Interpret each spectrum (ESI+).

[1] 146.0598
    146.0603 (int. 100.0) = C9H8NO+ (precursor)
    84.0450 (int. 18.5)
    117.0573 (int. 9.2) = C8H7N+•
    91.0536 (int. 7.6) = C7H7+ (C2HNO lost)
    77.0387 (int. 4.7) = C6H5+ (C3H3NO lost)
    89.0379 (int. 3.3) = C7H5+ (C2H3NO lost)
    90.0464 (int. 2.9) = C7H6+•
    128.0516 (int. 2.7)
    65.0391 (int. 2.5) = C5H5+ (C4H3NO lost)
    78.0476 (int. 2.3)
    118.0655 (int. 2.3) = C8H8N+ (CO lost)
    144.0974 (int. 2.2)
    131.9625 (int. 2.0)
    86.0597 (int. 1.9)
    84.0811 (int. 1.3)
    62.0144 (int. 1.2)
    85.0471 (int. 1.2)
    54.9703 (int. 1.1)
Annotation: Composition C9H8NO+; not identified further. Observed at 130 s.

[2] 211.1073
    193.0503 (int. 100.0)
    70.0648 (int. 69.9) = C4H8N+ (C6H7NO3 lost)
    91.0541 (int. 62.7) = C7H7+ (C3H8N2O3 lost)
    123.0440 (int. 33.5) = C7H7O2+ (C3H8N2O lost)
    151.0762 (int. 26.5) = C9H11O2+ (CH4N2O lost)
    119.0498 (int. 26.3) = C8H7O+ (C2H8N2O2 lost)
    209.1301 (int. 26.1)
    141.1027 (int. 25.4) = C7H13N2O+ (C3H2O2 lost)
    147.0434 (int. 24.9) = C9H7O2+ (CH8N2O lost)
    68.0495 (int. 24.5) = C4H6N+ (C6H9NO3 lost)
    113.1076 (int. 24.0) = C6H13N2+ (C4H2O3 lost)
    121.0289 (int. 23.8) = C7H5O2+ (C3H10N2O lost)
    165.0546 (int. 22.0) = C9H9O3+ (CH6N2 lost)
    68.9972 (int. 20.9) = C3HO2+ (C7H14N2O lost)
    150.0562 (int. 20.2)
    167.1199 (int. 19.3)
    79.0547 (int. 18.2) = C6H7+ (C4H8N2O3 lost)
    134.0377 (int. 14.4)
Annotation: Best ion formula, uncertain: C10H15N2O3+. This spectrum alone may not be enough to confirm it. Observed at 142 s.

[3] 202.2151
    202.2169 (int. 100.0) = C12H28NO+ (precursor)
    71.0858 (int. 91.0) = C5H11+ (C7H17NO lost)
    76.0757 (int. 81.6) = C3H10NO+ (C9H18 lost)
    85.1012 (int. 77.4) = C6H13+ (C6H15NO lost)
    72.0873 (int. 14.3)
    86.0972 (int. 11.1) = C5H12N+ (C7H16O lost)
    115.0550 (int. 11.1)
    144.1009 (int. 8.7)
    86.1035 (int. 7.6)
    129.0681 (int. 7.6)
    69.0699 (int. 5.9) = C5H9+ (C7H19NO lost)
    83.0843 (int. 5.8)
    105.0693 (int. 5.1)
    91.0543 (int. 4.8)
    85.0646 (int. 4.2) = C5H9O+ (C7H19N lost)
    127.1476 (int. 4.2) = C9H19+ (C3H9NO lost)
    159.1167 (int. 3.8)
    78.0466 (int. 3.7)
Annotation: Likely formula C12H27NO ([M+H]+, ion C12H28NO+). Observed at 144 s.

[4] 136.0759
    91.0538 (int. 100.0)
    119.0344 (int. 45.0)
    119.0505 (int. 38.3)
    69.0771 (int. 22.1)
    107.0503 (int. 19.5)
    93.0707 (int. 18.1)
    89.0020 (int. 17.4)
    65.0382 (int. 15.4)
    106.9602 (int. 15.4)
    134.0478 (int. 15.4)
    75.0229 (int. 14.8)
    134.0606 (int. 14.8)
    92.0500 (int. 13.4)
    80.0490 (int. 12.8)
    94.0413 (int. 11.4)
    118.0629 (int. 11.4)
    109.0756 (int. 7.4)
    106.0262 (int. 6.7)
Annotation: Best ion formula, uncertain: C8H10NO+. This spectrum alone may not be enough to confirm it. Observed at 166 s.

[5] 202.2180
    71.0859 (int. 100.0) = C5H11+ (C7H17NO lost)
    76.0766 (int. 92.3) = C3H10NO+ (C9H18 lost)
    202.2168 (int. 75.5) = C12H28NO+ (precursor)
    85.1006 (int. 67.2) = C6H13+ (C6H15NO lost)
    83.0860 (int. 9.9) = C6H11+ (C6H17NO lost)
    69.0694 (int. 6.7) = C5H9+ (C7H19NO lost)
    72.0881 (int. 6.5)
    86.1043 (int. 4.6)
    102.9589 (int. 4.3)
    200.1273 (int. 4.3)
    77.0789 (int. 4.2)
    144.0993 (int. 4.1)
    168.0757 (int. 4.0)
Annotation: Likely formula C12H27NO ([M+H]+, ion C12H28NO+). Observed at 184 s.

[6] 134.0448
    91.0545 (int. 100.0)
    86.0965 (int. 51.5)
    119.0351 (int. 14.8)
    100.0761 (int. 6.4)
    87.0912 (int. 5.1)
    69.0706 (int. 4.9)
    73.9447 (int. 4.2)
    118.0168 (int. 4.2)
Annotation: Best ion formula, uncertain: C4H8NO4+. Much of the strong signal is not assigned to this ion. Observed at 194 s.

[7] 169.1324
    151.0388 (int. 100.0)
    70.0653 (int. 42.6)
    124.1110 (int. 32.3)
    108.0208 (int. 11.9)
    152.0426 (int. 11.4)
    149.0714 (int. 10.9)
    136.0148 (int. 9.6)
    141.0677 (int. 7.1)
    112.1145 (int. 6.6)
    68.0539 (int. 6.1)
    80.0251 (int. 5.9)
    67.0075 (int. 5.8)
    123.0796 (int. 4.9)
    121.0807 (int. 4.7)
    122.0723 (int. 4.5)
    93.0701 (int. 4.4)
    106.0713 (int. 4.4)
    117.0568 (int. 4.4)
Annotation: Best ion formula, uncertain: C9H17N2O+. A better scan would help confirm this. Much of the strong signal is not assigned to this ion. Observed at 195 s.

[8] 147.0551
    147.0554 (int. 100.0) = C8H7N2O+ (precursor)
    130.0282 (int. 16.0)
    65.0398 (int. 10.0)
    120.0443 (int. 8.8) = C7H6NO+ (HCN lost)
    129.0447 (int. 8.7) = C8H5N2+ (H2O lost)
    92.0488 (int. 6.3) = C6H6N+ (C2HNO lost)
    121.0277 (int. 5.0)
    102.0332 (int. 4.3) = C7H4N+ (CH3NO lost)
    104.0503 (int. 4.1) = C7H6N+ (HNCO lost)
    75.0229 (int. 4.0)
    84.0436 (int. 3.4)
    92.0250 (int. 1.8) = C6H4O+•
    116.1068 (int. 1.8)
    131.0302 (int. 1.7)
    75.0115 (int. 1.6)
    119.0602 (int. 1.5) = C7H7N2+ (CO lost)
    91.0545 (int. 1.4) = C7H7+ (CN2O lost)
    117.0562 (int. 1.4)
Annotation: Tentatively 4-quinazolinol, Oc1ncnc2ccccc12 (C8H6N2O, [M+H]+). Observed at 196 s.
Structure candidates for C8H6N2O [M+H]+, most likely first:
  4-quinazolinol, Oc1ncnc2ccccc12 (0.63)
  something else (0.37)

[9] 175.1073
    86.0965 (int. 100.0) = C5H12N+ (C2H3NO3 lost)
    100.0760 (int. 30.8) = C5H10NO+ (C2H5NO2 lost)
    129.1040 (int. 11.1)
    69.0697 (int. 8.7) = C5H9+ (C2H6N2O3 lost)
    87.0998 (int. 8.3)
    132.1029 (int. 5.9) = C6H14NO2+ (HNCO lost)
Annotation: [M+H]+ of C7H14N2O3; a weak lead is 2-(carbamoylamino)-3-methylpentanoic acid, CCC(C)C(NC(N)=O)C(=O)O or something close to it. Likely class: Carboxylic acids and derivatives. Observed at 205 s.
Structure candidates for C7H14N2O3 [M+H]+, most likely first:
  2-(carbamoylamino)-3-methylpentanoic acid, CCC(C)C(NC(N)=O)C(=O)O (0.40)
  CC(C)CC(NC(N)=O)C(=O)O (0.04)
  something else (0.56)

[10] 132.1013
    86.0962 (int. 100.0) = C5H12N+ (CH2O2 lost)
    84.0437 (int. 16.0) = C4H6NO+ (C2H8O lost)
    91.0543 (int. 11.0)
    130.0656 (int. 11.0)
    87.1008 (int. 10.0)
    79.0557 (int. 8.4)
    85.0289 (int. 7.2)
    100.1082 (int. 6.5)
    69.0718 (int. 6.2)
    128.0622 (int. 5.3)
    68.9493 (int. 4.5)
    84.0812 (int. 4.5) = C5H10N+ (CH4O2 lost)
Annotation: Likely formula C6H13NO2 ([M+H]+, ion C6H14NO2+). Likely class: Carboxylic acids and derivatives. A better scan would help confirm this. Observed at 216 s.
Structure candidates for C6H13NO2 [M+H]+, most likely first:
  Leucine, CC(C)CC(N)C(=O)O (0.08)
  Isoleucine, CCC(C)C(N)C(=O)O (0.05)
  Norleucine, CCCCC(N)C(=O)O (0.04)
  something else (0.83)

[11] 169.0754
    169.0760 (int. 100.0) = C11H9N2+ (precursor)
    115.0547 (int. 54.2) = C9H7+ (C2H2N2 lost)
    89.0389 (int. 17.5) = C7H5+ (C4H4N2 lost)
    70.0651 (int. 13.7)
    140.0516 (int. 7.1)
    116.0578 (int. 5.1)
    142.0644 (int. 4.8) = C10H8N+ (HCN lost)
    90.0439 (int. 3.8)
    151.0435 (int. 3.6)
    141.0581 (int. 2.6)
    102.0498 (int. 2.4)
    63.0159 (int. 2.3)
Annotation: Tentatively Norharman, c1ccc2c(c1)[nH]c1cnccc12 (C11H8N2, [M+H]+). Likely class: Indoles and derivatives. Observed at 220 s.
Structure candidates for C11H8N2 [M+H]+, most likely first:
  Norharman, c1ccc2c(c1)[nH]c1cnccc12 (0.55)
  5-Carboline, c1ccc2c(c1)[nH]c1ccncc12 (0.05)
  something else (0.40)

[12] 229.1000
    181.0971 (int. 100.0) = C9H13N2O2+ (CH4S lost)
    70.0654 (int. 53.5) = C4H8N+ (C6H9NO2S lost)
    125.0713 (int. 46.4) = C6H9N2O+ (C4H8OS lost)
    86.0600 (int. 19.1) = C4H8NO+ (C6H9NOS lost)
    153.1023 (int. 12.0) = C8H13N2O+ (C2H4OS lost)
    182.1004 (int. 9.8)
    84.0445 (int. 8.6) = C4H6NO+ (C6H11NOS lost)
    128.0822 (int. 6.3)
    153.0662 (int. 5.4) = C7H9N2O2+ (C3H8S lost)
Annotation: [M+H]+ of C10H16N2O2S; a weak lead is cyclo(methionylpropyl), CSCCC1NC(=O)C2CCCN2C1=O or something close to it. Observed at 224 s.
Structure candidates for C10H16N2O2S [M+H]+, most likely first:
  cyclo(methionylpropyl), CSCCC1NC(=O)C2CCCN2C1=O (0.57)
  something else (0.43)

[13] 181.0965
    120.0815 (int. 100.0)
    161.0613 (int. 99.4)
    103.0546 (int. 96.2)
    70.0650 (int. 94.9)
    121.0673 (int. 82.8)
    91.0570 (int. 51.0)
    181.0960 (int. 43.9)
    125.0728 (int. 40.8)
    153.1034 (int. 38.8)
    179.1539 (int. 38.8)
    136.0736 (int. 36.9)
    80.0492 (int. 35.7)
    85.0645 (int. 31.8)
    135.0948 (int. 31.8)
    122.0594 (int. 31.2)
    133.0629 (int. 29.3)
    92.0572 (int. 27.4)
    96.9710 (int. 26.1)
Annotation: Composition C9H13N2O2+; not identified further. May be an in-source fragment. Observed at 225 s.

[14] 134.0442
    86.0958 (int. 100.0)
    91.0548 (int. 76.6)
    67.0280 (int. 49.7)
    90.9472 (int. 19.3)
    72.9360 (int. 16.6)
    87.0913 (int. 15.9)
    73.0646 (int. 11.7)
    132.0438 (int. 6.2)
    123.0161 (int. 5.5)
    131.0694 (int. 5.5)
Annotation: Best ion formula, uncertain: C4H8NO4+. A better scan would help confirm this. Much of the strong signal is not assigned to this ion. Observed at 235 s.

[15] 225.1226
    207.0655 (int. 100.0)
    84.0440 (int. 80.1) = C4H6NO+ (C7H11NO2 lost)
    179.0711 (int. 67.8) = C10H11O3+ (CH6N2 lost)
    86.0962 (int. 58.3) = C5H12N+ (C6H5NO3 lost)
    149.0226 (int. 35.1)
    128.0820 (int. 27.2)
    121.0291 (int. 26.4) = C7H5O2+ (C4H12N2O lost)
    197.1288 (int. 19.0) = C10H17N2O2+ (CO lost)
    107.0486 (int. 17.5) = C7H7O+ (C4H10N2O2 lost)
    169.1351 (int. 16.7)
    105.0334 (int. 15.6) = C7H5O+ (C4H12N2O2 lost)
    78.0466 (int. 15.4) = C6H6+•
    106.0408 (int. 13.2) = C7H6O+•
    84.0809 (int. 13.0) = C5H10N+ (C6H7NO3 lost)
    86.0353 (int. 12.4)
    79.0543 (int. 11.4) = C6H7+ (C5H10N2O3 lost)
    86.0652 (int. 11.4)
    95.0601 (int. 10.6) = C5H7N2+ (C6H10O3 lost)
Annotation: Best ion formula, uncertain: C11H17N2O3+. A better scan would help confirm this. Observed at 243 s.

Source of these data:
Organism or sample type: Penicillium citrinum
MS platform: impact II
Preparation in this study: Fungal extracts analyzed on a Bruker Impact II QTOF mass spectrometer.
Study design: A set of extracts from Amazonian fungal strains (endophytes, soil and sediment fungi) analyzed by LC-MS on an Impact II instrument. Runs are different species, with no treatment groups.
Material: fungal extract
Title: Set of Amazonian fungal strains part 3
Repository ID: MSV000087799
